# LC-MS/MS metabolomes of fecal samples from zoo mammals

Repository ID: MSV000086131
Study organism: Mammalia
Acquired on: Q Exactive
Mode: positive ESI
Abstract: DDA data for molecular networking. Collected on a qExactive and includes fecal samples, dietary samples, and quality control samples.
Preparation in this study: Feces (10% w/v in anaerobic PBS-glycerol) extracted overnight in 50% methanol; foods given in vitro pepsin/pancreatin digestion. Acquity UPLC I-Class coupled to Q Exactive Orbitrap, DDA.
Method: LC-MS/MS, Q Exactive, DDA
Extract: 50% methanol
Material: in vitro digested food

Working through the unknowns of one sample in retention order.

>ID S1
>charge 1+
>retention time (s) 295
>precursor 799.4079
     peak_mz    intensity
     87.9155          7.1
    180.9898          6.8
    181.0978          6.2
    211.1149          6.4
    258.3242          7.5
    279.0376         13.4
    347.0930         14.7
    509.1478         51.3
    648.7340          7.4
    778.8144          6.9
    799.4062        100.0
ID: Best ion formula, uncertain: C38H64NaO16+. Confidence 0.72.
Fragment ions: 509.1478: C18H30NaO15+ | 799.4062: precursor

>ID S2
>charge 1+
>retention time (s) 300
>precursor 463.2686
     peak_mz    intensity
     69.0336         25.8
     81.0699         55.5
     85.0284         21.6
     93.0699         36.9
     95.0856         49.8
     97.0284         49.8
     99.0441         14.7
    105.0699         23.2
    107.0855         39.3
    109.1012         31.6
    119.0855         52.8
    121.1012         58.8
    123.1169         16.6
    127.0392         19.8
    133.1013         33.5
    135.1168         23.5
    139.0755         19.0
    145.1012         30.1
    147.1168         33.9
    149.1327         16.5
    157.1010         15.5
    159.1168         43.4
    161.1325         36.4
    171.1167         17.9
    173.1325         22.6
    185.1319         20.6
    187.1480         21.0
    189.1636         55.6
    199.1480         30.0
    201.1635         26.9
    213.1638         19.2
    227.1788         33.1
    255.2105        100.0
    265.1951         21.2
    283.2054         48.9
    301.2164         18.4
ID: Best ion formula, uncertain: C26H39O7+. Confidence 0.50.
Fragment ions: 69.0336: C4H5O+ | 81.0699: C6H9+ | 85.0284: C4H5O2+ | 93.0699: C7H9+ | 95.0856: C7H11+ | 97.0284: C5H5O2+ | 99.0441: C5H7O2+ | 105.0699: C8H9+ | 107.0855: C8H11+ | 109.1012: C8H13+ | 119.0855: C9H11+ | 121.1012: C9H13+ | 123.1169: C9H15+ | 127.0392: C6H7O3+ | 133.1013: C10H13+ | 135.1168: C10H15+ | 139.0755: C8H11O2+ | 145.1012: C11H13+ | 147.1168: C11H15+ | 149.1327: C11H17+ | 157.1010: C12H13+ | 159.1168: C12H15+ | 161.1325: C12H17+ | 171.1167: C13H15+ | 173.1325: C13H17+ | 185.1319: C14H17+ | 187.1480: C14H19+ | 189.1636: C14H21+ | 199.1480: C15H19+ | 201.1635: C15H21+ | 213.1638: C16H21+ | 227.1788: C17H23+ | 255.2105: C19H27+ | 265.1951: C20H25+ | 283.2054: C20H27O+ | 301.2164: C20H29O2+

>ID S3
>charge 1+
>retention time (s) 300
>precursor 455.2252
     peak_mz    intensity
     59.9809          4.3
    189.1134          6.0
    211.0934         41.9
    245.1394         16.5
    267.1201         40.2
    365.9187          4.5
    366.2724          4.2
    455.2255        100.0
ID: Best ion formula, uncertain: C21H36NaO9+.
Fragment ions: 211.0934: C9H16NaO4+ | 267.1201: C12H20NaO5+ | 455.2255: precursor

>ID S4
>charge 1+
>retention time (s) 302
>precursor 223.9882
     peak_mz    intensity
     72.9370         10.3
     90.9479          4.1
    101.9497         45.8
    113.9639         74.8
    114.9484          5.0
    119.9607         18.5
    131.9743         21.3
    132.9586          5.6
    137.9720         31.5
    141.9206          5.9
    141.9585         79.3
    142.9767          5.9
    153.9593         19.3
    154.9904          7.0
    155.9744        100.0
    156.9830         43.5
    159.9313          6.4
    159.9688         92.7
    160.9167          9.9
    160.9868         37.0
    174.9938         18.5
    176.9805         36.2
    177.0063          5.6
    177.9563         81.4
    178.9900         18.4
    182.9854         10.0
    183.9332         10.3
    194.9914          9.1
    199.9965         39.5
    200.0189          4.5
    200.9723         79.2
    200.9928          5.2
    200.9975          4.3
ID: Likely inorganic or metal-containing ion. Confidence 0.80.

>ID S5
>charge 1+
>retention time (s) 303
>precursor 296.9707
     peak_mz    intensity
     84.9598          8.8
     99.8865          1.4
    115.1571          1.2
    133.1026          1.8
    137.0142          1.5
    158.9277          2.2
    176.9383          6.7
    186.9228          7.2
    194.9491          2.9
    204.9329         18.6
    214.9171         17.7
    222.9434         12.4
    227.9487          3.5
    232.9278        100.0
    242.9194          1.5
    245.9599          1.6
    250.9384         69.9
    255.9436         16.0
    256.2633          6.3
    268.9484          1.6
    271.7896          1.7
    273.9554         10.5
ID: Likely inorganic or metal-containing ion. Confidence 0.80.

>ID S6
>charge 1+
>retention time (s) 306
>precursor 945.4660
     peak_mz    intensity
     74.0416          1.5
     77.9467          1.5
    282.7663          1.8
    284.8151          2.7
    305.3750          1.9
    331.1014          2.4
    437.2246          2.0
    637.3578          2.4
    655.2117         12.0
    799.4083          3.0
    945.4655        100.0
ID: The ion is C44H74NaO20+. This ion alone may not settle the call.

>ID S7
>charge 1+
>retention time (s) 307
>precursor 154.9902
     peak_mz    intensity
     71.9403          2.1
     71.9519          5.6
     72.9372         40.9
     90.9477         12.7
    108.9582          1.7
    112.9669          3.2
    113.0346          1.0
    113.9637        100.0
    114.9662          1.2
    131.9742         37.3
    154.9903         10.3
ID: Likely inorganic or metal-containing ion. Confidence 0.80.

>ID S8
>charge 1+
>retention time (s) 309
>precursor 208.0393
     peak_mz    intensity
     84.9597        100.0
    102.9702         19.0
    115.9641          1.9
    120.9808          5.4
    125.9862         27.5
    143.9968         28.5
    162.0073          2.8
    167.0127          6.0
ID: Reads as calcium adduct ion (CaC7H10N3O2+). Confidence 0.80.

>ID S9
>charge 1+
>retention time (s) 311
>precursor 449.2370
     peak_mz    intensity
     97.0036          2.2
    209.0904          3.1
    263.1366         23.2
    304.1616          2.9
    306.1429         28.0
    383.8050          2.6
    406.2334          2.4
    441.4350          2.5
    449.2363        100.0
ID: Best ion formula, uncertain: C20H34N4NaO6+. Confidence 0.55.
Fragment ions: 97.0036: C3HN2O2+ | 209.0904: C8H14N2NaO3+ | 263.1366: C12H20N2NaO3+ | 306.1429: C13H21N3NaO4+ | 449.2363: precursor
Possible structures for C20H34N4O6 [M+Na]+ (probability): O=C=NCCCCCCNC(=O)OCCCCOC(=O)NCCCCCCN=C=O (12%) | CC(CCOC(=O)NCCCCCCN=C=O)OC(=O)NCCCCCCN=C=O (5%) | something else (83%)

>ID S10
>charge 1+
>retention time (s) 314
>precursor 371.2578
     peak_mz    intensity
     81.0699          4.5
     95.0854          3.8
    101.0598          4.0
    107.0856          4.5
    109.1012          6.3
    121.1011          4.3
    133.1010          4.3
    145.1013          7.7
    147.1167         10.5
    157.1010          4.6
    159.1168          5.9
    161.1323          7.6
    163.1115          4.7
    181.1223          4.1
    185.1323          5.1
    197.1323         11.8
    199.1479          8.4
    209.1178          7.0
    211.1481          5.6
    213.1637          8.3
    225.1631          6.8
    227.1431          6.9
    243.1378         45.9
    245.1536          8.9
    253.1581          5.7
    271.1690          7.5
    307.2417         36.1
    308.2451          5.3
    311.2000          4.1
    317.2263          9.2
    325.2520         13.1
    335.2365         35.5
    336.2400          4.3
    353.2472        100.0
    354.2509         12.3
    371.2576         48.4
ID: The ion is C24H35O3+. A better scan would help confirm this. Confidence 0.96.
Fragment ions: 81.0699: C6H9+ | 107.0856: C8H11+ | 109.1012: C8H13+ | 121.1011: C9H13+ | 133.1010: C10H13+ | 145.1013: C11H13+ | 147.1167: C11H15+ | 157.1010: C12H13+ | 159.1168: C12H15+ | 161.1323: C12H17+ | 163.1115: C11H15O+ | 181.1223: C11H17O2+ | 185.1323: C14H17+ | 197.1323: C15H17+ | 199.1479: C15H19+ | 209.1178: C12H17O3+ | 211.1481: C16H19+ | 213.1637: C16H21+ | 225.1631: C17H21+ | 227.1431: C16H19O+ | 243.1378: C16H19O2+ | 245.1536: C16H21O2+ | 253.1581: C18H21O+ | 271.1690: C18H23O2+ | 307.2417: C23H31+ loss of CH2O2 + H2O | 311.2000: C21H27O2+ loss of C3H8O | 317.2263: C24H29+ loss of 3 H2O | 325.2520: C23H33O+ loss of CH2O2 | 335.2365: C24H31O+ loss of 2 H2O | 353.2472: C24H33O2+ loss of H2O | 371.2576: precursor

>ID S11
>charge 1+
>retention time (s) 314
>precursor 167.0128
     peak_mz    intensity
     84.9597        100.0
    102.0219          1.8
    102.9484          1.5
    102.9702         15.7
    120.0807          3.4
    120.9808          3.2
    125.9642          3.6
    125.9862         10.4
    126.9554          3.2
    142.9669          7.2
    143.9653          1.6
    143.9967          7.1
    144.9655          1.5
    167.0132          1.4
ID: Likely inorganic or metal-containing ion. Confidence 0.80.

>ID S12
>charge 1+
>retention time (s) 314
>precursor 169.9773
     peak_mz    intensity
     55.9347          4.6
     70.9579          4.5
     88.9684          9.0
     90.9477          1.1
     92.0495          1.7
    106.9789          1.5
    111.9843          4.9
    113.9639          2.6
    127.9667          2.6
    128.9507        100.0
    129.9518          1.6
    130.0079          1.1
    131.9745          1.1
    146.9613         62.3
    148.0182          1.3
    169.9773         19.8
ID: Likely inorganic or metal-containing ion. Confidence 0.80.

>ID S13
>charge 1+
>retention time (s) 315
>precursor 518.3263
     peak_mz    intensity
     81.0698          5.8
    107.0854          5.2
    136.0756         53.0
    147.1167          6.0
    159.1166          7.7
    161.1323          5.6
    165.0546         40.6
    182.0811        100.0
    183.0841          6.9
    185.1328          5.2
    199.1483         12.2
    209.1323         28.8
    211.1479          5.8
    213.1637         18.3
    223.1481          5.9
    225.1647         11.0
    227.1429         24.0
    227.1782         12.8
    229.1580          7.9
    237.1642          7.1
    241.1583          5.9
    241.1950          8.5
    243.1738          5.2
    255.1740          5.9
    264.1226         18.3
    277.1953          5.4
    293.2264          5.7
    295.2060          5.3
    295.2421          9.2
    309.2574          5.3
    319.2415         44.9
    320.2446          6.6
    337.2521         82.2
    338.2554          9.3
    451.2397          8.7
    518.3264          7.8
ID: Best ion formula, uncertain: C33H44NO4+. Class: Steroids and steroid derivatives. Confidence 0.69.
Fragment ions: 81.0698: C6H9+ | 107.0854: C8H11+ | 136.0756: C8H10NO+ | 147.1167: C11H15+ | 159.1166: C12H15+ | 161.1323: C12H17+ | 165.0546: C9H9O3+ | 182.0811: C9H12NO3+ | 185.1328: C14H17+ | 199.1483: C15H19+ | 209.1323: C16H17+ | 211.1479: C16H19+ | 213.1637: C16H21+ | 223.1481: C17H19+ | 225.1647: C17H21+ | 227.1429: C16H19O+ | 229.1580: C16H21O+ | 237.1642: C18H21+ | 241.1583: C17H21O+ | 241.1950: C18H25+ | 243.1738: C17H23O+ | 255.1740: C18H23O+ | 264.1226: C14H18NO4+ | 277.1953: C21H25+ | 293.2264: C22H29+ | 295.2060: C21H27O+ | 295.2421: C22H31+ | 309.2574: C23H33+ | 319.2415: C24H31+ | 337.2521: C24H33O+ | 518.3264: precursor

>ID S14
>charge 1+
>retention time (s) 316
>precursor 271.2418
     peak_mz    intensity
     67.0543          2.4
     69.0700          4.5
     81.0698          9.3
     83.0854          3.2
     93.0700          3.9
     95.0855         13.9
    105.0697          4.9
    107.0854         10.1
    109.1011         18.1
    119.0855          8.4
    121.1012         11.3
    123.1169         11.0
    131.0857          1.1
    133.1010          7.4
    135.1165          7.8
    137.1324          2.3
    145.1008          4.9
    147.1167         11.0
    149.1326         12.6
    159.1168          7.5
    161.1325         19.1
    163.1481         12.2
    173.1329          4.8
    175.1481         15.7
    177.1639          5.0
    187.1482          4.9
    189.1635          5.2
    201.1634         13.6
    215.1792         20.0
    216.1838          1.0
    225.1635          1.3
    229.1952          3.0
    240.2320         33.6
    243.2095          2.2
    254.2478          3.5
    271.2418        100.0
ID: The ion is C20H31+. Confidence 1.00.
Fragment ions: 67.0543: C5H7+ | 69.0700: C5H9+ | 81.0698: C6H9+ | 83.0854: C6H11+ | 93.0700: C7H9+ | 95.0855: C7H11+ | 105.0697: C8H9+ | 107.0854: C8H11+ | 109.1011: C8H13+ | 119.0855: C9H11+ | 121.1012: C9H13+ | 123.1169: C9H15+ | 133.1010: C10H13+ | 135.1165: C10H15+ | 137.1324: C10H17+ | 145.1008: C11H13+ | 147.1167: C11H15+ | 149.1326: C11H17+ | 159.1168: C12H15+ | 161.1325: C12H17+ | 163.1481: C12H19+ | 173.1329: C13H17+ loss of C7H14 | 175.1481: C13H19+ loss of C7H12 | 177.1639: C13H21+ loss of C7H10 | 187.1482: C14H19+ loss of C6H12 | 189.1635: C14H21+ loss of C6H10 | 201.1634: C15H21+ loss of C5H10 | 215.1792: C16H23+ loss of C4H8 | 229.1952: C17H25+ loss of C3H6 | 271.2418: precursor

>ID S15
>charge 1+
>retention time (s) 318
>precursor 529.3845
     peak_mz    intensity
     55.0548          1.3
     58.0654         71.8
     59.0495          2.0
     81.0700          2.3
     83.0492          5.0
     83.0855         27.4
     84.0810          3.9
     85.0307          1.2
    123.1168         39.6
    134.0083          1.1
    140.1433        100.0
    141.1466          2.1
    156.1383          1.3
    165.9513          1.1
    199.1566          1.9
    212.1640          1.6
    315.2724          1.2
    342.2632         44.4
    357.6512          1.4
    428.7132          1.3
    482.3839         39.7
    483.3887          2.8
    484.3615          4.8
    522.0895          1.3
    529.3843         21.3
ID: Likely formula C28H52N2O7 ([M+H]+, ion C28H53N2O7+). Confidence 0.86.
Fragment ions: 58.0654: C3H8N+ | 83.0492: C5H7O+ | 83.0855: C6H11+ | 123.1168: C9H15+ | 140.1433: C9H18N+ | 342.2632: C19H36NO4+ | 484.3615: C27H50NO6+ loss of CH3NO | 529.3843: precursor

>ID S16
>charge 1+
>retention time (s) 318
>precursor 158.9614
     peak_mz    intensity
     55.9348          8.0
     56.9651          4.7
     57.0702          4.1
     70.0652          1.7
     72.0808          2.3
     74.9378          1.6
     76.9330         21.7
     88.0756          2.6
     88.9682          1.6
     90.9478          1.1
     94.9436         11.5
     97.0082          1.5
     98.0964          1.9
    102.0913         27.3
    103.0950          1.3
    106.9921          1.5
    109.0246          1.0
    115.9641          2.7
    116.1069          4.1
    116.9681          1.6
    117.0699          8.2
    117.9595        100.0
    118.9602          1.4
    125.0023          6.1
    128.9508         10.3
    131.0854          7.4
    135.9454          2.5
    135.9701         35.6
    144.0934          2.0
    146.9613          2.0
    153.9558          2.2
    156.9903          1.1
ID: Likely inorganic or metal-containing ion. Confidence 0.80.
